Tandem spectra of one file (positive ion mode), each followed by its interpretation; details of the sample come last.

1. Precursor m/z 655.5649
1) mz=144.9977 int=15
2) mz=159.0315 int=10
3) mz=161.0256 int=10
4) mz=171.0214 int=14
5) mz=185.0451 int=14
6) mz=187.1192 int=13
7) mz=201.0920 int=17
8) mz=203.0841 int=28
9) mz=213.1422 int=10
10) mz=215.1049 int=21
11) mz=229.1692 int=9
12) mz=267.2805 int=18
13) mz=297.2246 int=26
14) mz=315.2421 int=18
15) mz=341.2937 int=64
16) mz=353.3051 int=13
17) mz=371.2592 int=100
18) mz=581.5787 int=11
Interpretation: Composition C43H75O4+; not identified further. A better scan would help confirm this. Retention 52.5 min.

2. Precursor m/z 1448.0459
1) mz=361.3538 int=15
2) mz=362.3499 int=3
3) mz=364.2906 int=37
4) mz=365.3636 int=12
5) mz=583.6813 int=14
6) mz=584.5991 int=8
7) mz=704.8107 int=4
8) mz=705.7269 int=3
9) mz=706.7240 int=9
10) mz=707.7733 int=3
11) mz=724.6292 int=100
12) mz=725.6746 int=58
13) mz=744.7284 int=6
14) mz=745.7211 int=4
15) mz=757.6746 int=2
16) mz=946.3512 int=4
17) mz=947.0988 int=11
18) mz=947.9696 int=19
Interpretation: Ion formula probably C82H149N2O14P2+. Another ion of the same compound would help confirm this. Much of the strong signal is not assigned to this ion. Retention 55.4 min.

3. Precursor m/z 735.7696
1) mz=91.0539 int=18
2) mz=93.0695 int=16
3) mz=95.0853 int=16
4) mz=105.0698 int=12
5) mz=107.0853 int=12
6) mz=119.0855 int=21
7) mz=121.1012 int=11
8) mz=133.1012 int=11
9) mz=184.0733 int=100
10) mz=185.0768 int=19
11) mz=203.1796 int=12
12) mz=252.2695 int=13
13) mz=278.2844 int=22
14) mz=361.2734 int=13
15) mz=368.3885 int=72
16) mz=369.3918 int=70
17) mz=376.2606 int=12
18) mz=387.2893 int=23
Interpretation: The ion at 368.3885 would be the monomer if this is a proton-bound dimer. Low-mass fragments fit 133.1012 C10H13+, 121.1012 C9H13+, 119.0855 C9H11+, 107.0853 C8H11+, 105.0698 C8H9+, 95.0853 C7H11+, 93.0695 C7H9+, 91.0539 C7H7+. Often a marker: 91.0539 (benzyl or tropylium); isomers are possible. No confident formula. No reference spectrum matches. Retention 54.2 min.

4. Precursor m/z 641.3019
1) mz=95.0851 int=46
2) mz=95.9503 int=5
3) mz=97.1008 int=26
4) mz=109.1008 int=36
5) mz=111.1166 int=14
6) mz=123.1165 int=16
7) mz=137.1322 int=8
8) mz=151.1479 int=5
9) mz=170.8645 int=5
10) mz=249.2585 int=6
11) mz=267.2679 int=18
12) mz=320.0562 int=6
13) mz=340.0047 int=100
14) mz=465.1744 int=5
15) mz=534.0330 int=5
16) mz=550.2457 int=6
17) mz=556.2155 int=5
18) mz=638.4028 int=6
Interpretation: Low-mass fragments fit 137.1322 C10H17+, 123.1165 C9H15+, 111.1166 C8H15+, 109.1008 C8H13+, 97.1008 C7H13+, 95.0851 C7H11+. No confident formula. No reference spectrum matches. Retention 52.9 min.

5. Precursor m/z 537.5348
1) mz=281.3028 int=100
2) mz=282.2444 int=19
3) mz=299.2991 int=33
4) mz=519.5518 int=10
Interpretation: Ion formula probably C34H69N2O2+. A better scan would help confirm this. Much of the strong signal is not assigned to this ion. Retention 57.4 min.

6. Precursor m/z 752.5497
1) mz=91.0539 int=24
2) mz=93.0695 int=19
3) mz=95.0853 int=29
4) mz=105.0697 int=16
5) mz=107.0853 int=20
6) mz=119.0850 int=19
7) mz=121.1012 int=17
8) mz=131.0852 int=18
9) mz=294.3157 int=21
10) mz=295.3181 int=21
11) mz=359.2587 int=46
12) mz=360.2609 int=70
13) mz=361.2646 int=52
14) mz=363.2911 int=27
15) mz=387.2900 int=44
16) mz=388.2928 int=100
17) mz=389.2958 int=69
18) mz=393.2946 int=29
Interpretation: Low-mass fragments fit 131.0852 C10H11+, 121.1012 C9H13+, 119.0850 C9H11+, 107.0853 C8H11+, 105.0697 C8H9+, 95.0853 C7H11+, 93.0695 C7H9+, 91.0539 C7H7+. Often a marker: 91.0539 (benzyl or tropylium); isomers are possible. No confident formula. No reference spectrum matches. Retention 56.7 min.

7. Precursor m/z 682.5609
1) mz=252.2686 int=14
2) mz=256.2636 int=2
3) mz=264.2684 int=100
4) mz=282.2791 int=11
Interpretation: Likely the lipid HexCer 34:1;O2 (C40H77NO8, [M+H-H2O]+). Retention 52.3 min.
Peak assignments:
  252.2686: C17H34N+
  264.2684: C18H34N+
  282.2791: C18H36NO+

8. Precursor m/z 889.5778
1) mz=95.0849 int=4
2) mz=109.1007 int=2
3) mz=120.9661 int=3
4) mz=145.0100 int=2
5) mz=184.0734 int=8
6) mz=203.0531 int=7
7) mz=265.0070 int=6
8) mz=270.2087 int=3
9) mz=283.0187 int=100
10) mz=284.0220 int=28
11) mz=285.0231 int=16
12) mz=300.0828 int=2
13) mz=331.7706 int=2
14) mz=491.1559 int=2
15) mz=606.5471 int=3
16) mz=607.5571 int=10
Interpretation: Ion formula probably C47H86O13P+. Another ion of the same compound would help confirm this. Retention 52.6 min.

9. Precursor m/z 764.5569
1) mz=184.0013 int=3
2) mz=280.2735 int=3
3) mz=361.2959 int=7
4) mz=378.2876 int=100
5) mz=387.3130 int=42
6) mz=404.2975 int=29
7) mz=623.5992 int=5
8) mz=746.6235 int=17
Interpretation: Composition C44H79NO7P+; not identified further. Likely class: Glycerophospholipids. A better scan would help confirm this. Retention 57.2 min.
Peak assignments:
  387.3130: C25H41NO2+•

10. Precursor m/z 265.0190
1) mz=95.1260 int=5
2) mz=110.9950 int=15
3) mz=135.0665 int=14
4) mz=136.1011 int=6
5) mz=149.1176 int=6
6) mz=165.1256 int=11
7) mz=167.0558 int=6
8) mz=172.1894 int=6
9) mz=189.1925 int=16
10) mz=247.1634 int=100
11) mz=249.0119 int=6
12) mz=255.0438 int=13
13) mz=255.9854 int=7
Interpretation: Likely inorganic or metal-containing ion. A better scan would help confirm this. Retention 55.5 min.

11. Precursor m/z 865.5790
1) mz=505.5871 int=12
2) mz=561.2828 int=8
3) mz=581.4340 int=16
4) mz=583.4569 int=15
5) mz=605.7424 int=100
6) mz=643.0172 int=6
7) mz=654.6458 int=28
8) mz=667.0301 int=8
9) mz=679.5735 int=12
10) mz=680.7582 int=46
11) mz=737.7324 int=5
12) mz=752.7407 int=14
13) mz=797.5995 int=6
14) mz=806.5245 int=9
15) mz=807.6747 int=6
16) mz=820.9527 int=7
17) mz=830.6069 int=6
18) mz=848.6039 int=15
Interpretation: Ion formula probably C45H86O13P+. Another ion of the same compound would help confirm this. Much of the strong signal is not assigned to this ion. Retention 53.0 min.

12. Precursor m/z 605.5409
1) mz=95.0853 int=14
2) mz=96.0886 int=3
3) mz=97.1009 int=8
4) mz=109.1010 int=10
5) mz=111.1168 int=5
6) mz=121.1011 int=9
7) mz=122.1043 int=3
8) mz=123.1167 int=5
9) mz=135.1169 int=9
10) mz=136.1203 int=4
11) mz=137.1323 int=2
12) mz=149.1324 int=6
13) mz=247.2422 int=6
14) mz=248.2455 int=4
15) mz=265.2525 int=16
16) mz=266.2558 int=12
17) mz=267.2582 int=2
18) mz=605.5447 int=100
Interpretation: Ion formula probably C39H71O4+. Retention 56.6 min.

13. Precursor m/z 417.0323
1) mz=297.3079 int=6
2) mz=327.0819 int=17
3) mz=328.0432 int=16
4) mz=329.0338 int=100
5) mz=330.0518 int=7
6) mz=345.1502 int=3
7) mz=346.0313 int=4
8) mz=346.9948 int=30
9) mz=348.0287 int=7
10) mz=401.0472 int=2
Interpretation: Likely inorganic or metal-containing ion. A better scan would help confirm this. Retention 55.6 min.

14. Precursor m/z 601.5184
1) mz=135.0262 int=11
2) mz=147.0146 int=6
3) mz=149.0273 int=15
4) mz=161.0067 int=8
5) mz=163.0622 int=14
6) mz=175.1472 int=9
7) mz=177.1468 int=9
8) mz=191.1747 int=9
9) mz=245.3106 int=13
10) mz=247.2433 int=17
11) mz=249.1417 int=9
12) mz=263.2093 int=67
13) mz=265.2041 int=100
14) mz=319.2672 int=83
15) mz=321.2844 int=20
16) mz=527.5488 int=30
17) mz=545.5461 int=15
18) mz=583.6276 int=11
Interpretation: Ion formula probably C39H69O4+. A better scan would help confirm this. Retention 54.5 min.

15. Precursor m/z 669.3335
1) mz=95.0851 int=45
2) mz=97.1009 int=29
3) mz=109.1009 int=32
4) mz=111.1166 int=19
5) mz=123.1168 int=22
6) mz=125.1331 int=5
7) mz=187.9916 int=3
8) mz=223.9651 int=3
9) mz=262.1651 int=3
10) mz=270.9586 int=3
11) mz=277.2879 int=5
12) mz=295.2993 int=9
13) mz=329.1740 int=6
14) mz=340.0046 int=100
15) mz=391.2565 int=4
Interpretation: Low-mass fragments fit 123.1168 C9H15+, 111.1166 C8H15+, 109.1009 C8H13+, 97.1009 C7H13+, 95.0851 C7H11+. No confident formula. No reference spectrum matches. Retention 56.4 min.

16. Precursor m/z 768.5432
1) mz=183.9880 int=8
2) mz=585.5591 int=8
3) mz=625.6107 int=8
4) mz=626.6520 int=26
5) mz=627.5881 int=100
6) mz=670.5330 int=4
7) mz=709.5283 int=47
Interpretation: Composition C43H77NO8P+; not identified further. What was isolated is the M+2 isotope of that ion. Retention 53.9 min.

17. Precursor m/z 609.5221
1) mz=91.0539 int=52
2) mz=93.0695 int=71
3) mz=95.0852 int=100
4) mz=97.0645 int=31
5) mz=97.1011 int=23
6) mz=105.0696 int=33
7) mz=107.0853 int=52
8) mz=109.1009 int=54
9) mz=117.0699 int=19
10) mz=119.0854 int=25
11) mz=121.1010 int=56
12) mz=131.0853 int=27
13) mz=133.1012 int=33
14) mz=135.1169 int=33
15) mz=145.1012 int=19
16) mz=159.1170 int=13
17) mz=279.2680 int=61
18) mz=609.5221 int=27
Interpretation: Candidate ion formulas, none certain: C41H69O3+ 0.77. The first would be C41H68O3 as [M+H]+. Assuming C41H69O3+: main product ions: 279.2680 C19H35O+, 159.1170 C12H15+, 145.1012 C11H13+, 135.1169 C10H15+, 133.1012 C10H13+, 131.0853 C10H11+, 121.1010 C9H13+, 119.0854 C9H11+, 117.0699 C9H9+, 109.1009 C8H13+, 107.0853 C8H11+, 105.0696 C8H9+, 97.1011 C7H13+, 97.0645 C6H9O+, 95.0852 C7H11+, 93.0695 C7H9+, 91.0539 C7H7+. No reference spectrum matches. Retention 55.7 min.

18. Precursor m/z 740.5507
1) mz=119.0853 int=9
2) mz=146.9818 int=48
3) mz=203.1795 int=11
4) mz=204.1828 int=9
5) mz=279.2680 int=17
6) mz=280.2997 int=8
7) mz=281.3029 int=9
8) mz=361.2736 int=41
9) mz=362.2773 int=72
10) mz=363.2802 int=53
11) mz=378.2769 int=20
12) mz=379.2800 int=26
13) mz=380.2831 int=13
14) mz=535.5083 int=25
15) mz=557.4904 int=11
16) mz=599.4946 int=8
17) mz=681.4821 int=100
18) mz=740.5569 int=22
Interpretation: Low-mass fragments fit 119.0853 C9H11+. No confident formula. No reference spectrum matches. Retention 57.0 min.

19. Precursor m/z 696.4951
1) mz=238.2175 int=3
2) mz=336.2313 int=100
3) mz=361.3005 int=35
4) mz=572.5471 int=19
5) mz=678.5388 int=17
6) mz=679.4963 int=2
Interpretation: Ion formula probably C39H71NO7P+. Retention 51.8 min.
Peak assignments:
  336.2313: C23H30NO+

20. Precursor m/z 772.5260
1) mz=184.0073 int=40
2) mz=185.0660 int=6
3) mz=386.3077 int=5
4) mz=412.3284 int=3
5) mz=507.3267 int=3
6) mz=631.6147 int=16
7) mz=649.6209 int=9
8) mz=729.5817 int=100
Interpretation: Ion formula probably C43H76NNaO7P+. A better scan would help confirm this. Much of the strong signal is not assigned to this ion. Retention 55.8 min.

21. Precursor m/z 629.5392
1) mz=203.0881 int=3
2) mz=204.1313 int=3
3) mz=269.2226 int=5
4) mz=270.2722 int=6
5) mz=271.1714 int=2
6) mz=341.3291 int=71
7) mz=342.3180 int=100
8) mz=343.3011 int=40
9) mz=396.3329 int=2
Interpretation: Ion formula probably C41H71O4+. What was isolated is the M+2 isotope of that ion. Retention 56.9 min.

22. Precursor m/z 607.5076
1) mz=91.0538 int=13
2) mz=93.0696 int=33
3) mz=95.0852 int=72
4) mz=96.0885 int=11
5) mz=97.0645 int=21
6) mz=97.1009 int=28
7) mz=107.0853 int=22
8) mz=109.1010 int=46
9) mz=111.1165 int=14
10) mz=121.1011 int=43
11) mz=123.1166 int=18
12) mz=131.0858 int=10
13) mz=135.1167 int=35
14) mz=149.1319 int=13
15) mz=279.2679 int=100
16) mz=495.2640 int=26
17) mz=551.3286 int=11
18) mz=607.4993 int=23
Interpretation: Ion formula probably C41H67O3+. Retention 54.7 min.
Peak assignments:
  91.0538: C7H7+
  93.0696: C7H9+
  95.0852: C7H11+
  97.0645: C6H9O+
  97.1009: C7H13+
  107.0853: C8H11+
  109.1010: C8H13+
  111.1165: C8H15+
  121.1011: C9H13+
  123.1166: C9H15+
  131.0858: C10H11+
  135.1167: C10H15+
  149.1319: C11H17+
  279.2679: C19H35O+

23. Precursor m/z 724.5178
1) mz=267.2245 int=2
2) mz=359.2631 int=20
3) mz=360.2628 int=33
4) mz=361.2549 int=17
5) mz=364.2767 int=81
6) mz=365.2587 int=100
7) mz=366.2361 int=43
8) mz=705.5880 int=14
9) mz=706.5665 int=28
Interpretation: Ion formula probably C41H73NO7P+. What was isolated is the M+2 isotope of that ion. Retention 53.3 min.

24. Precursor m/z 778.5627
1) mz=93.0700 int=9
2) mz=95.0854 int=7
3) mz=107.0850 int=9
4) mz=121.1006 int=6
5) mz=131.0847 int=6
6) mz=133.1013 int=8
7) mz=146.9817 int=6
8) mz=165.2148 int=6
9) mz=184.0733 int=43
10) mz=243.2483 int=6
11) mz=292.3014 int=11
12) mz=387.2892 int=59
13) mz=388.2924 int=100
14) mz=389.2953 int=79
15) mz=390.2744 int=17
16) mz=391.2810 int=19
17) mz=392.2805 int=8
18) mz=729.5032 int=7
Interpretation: Low-mass fragments fit 133.1013 C10H13+, 121.1006 C9H13+, 107.0850 C8H11+, 95.0854 C7H11+, 93.0700 C7H9+. No confident formula. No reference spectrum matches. Retention 56.1 min.

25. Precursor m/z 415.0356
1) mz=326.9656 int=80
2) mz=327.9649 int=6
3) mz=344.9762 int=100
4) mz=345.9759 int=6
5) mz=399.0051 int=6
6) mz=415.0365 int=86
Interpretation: Likely inorganic or metal-containing ion. Retention 55.5 min.

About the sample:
Organism or sample type: Homo sapiens
Instrument: LTQ Orbitrap Velos
Time: 7 hours
Material: Calu-3 2B4 cells
Method: lipidomics, positive mode
Treatment: MERS-CoV delta4b mutant infection
Dataset: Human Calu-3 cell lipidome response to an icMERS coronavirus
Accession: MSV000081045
